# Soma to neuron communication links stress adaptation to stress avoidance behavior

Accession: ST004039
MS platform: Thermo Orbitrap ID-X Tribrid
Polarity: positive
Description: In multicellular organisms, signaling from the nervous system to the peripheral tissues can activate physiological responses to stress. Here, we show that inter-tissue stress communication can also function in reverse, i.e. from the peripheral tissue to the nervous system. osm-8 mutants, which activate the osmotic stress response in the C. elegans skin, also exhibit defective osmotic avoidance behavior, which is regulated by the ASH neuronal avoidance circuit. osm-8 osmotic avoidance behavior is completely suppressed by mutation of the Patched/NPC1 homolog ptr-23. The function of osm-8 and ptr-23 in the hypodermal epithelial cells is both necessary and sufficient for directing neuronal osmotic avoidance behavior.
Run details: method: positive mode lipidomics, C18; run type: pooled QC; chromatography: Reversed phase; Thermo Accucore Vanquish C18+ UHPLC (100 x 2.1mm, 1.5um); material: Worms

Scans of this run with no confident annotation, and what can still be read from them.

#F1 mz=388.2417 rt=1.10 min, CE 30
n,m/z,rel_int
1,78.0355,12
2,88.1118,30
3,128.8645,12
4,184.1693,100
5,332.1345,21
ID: Low-mass fragments fit 88.1118 C5H14N+. Candidate ion formulas, none certain: C22H34N3OS+ (57% of fragment height).

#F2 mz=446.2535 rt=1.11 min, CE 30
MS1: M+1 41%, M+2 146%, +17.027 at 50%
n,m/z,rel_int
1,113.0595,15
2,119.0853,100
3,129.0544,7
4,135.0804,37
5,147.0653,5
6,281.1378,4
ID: C25H36NO6+; most likely C25H32O6 as [M+NH4]+. No structure assigned.
Annotated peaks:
  281.1378 C15H21O5+ (loss of C10H15NO)
  147.0653 C6H11O4+
  135.0804 C9H11O+
  129.0544 C6H9O3+
  119.0853 C9H11+
  113.0595 C6H9O2+
Possible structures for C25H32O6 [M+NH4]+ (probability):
  Cc1ccc(C2OC(C(O)CO)C3OC(c4ccc(C)c(C)c4)OC(C)C3O2)cc1C 0.13
  Cc1ccc(C2OC3COC(c4ccc(C(C)C)cc4)OC3C(C(O)CO)O2)cc1C 0.09
  Cc1ccc(C2OCC3OC(c4ccc(C(C)C)cc4)OC(C(O)CO)C3O2)cc1C 0.05
  none of these 0.73

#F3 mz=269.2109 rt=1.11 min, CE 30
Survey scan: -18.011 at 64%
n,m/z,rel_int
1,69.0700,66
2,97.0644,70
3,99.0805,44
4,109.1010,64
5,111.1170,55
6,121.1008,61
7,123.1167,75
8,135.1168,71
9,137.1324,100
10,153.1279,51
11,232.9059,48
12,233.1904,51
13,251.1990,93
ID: Tentative composition C16H29O3+.
Annotated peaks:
  233.1904 C16H25O+ (loss of 2 H2O)
  153.1279 C10H17O+ (loss of C6H12O2)
  137.1324 C10H17+ (loss of C6H12O3)
  135.1168 C10H15+ (loss of C6H14O3)
  123.1167 C9H15+ (loss of C7H14O3)
  121.1008 C9H13+ (loss of C7H16O3)
  111.1170 C8H15+ (loss of C8H14O3)
  109.1010 C8H13+ (loss of C8H16O3)
  99.0805 C6H11O+ (loss of C10H18O2)
  97.0644 C6H9O+ (loss of C10H20O2)
  69.0700 C5H9+
Possible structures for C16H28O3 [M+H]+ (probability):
  oxacycloheptadecane-2,12-dione, O=C1CCCCCCCCCC(=O)OCCCCC1 0.30
  oxacycloheptadecane-2,13-dione, O=C1CCCCCCCCCCC(=O)OCCCC1 0.04
  oxacycloheptadecane-2,14-dione, O=C1CCCCCCCCCCCC(=O)OCCC1 0.04
  none of these 0.62

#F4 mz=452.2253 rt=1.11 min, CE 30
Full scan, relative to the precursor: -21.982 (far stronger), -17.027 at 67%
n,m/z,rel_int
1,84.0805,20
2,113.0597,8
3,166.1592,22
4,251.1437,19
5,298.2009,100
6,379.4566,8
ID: C21H35NNaO8+; most likely C21H35NO8 as [M+Na]+. No structure assigned. This scan alone may not settle the call.
Annotated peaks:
  298.2009 C16H28NO4+ (loss of C5H7NaO4)
  166.1592 C11H20N+
  113.0597 C6H9O2+
  84.0805 C5H10N+
Possible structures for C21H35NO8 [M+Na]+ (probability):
  COC(=O)CCC(=O)OCCN1C(C)(C)CC(OC(=O)CCC(=O)OC)CC1(C)C 0.37
  none of these 0.63

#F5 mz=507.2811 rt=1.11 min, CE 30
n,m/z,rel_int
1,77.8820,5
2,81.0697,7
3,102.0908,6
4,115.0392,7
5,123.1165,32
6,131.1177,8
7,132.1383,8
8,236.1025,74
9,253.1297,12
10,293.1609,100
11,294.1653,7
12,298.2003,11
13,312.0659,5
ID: Low-mass fragments fit 132.1383 C7H18NO+, 131.1177 C6H15N2O+, 123.1165 C9H15+, 115.0392 C5H7O3+, 102.0908 C5H12NO+, 81.0697 C6H9+. The spectrum may be mixed.

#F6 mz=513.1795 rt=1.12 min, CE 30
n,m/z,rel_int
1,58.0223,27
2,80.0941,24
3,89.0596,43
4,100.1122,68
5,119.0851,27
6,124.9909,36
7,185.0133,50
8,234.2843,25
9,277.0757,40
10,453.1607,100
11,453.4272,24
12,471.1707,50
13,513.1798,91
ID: Low-mass fragments fit 119.0851 C9H11+, 100.1122 C6H14N+, 89.0596 C4H9O2+. Commonly read as 89.0596 (polyethylene glycol unit), though other structures fit.

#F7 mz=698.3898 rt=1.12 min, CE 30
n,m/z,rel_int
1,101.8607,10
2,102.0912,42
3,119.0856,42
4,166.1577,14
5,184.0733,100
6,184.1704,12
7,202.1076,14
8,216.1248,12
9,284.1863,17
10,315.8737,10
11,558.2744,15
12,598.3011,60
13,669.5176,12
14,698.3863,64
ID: Low-mass fragments fit 119.0856 C9H11+, 102.0912 C5H12NO+.

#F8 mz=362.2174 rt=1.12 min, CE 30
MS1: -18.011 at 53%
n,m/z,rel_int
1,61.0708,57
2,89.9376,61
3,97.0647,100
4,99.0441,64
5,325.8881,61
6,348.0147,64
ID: Ion formula C17H32NO7+; adduct and structure open. This scan alone may not settle the call. Much of the strong signal is not assigned to this ion.
